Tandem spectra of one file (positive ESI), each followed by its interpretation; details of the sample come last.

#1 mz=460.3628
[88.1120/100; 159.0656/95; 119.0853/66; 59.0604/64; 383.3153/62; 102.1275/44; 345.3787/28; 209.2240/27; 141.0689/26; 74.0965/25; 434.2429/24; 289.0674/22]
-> Ion formula probably C25H50NO6+. The spectrum may be mixed. Eluted at 1100 s. CE 30.
Peak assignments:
  383.3153 C23H43O4+ loss of C2H7NO2
  159.0656 C7H11O4+
  141.0689 C11H9+
  119.0853 C9H11+

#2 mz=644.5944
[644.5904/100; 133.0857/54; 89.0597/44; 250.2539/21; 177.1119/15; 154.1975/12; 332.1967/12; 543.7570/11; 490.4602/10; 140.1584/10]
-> Tentatively the lipid Cer 40:1;O2 (C40H79NO3, [M+Na]+). A better scan would help confirm this. The spectrum may be mixed. Eluted at 1100 s. CE 30.
Peak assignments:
  644.5904 C40H79NNaO3+ precursor
  490.4602 C32H60NO2+

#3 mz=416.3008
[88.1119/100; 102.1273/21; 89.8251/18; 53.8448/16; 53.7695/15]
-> Ion formula probably C22H42NO6+. A better scan would help confirm this. The spectrum may be mixed. Eluted at 1100 s. CE 30.
Peak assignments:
  102.1273 C6H16N+
  88.1119 C5H14N+

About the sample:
Organism: Caenorhabditis elegans
Mass spectrometer: Thermo Orbitrap ID-X Tribrid
Sample metadata: genotype: osm-8(dr170) mutant; material: whole worms (day 1 adults); method: positive mode lipidomics, C18; medium: NGM plates with OP50, 51 mM NaCl; time: day 1 adult; sample source: C.Elegans tissue
Data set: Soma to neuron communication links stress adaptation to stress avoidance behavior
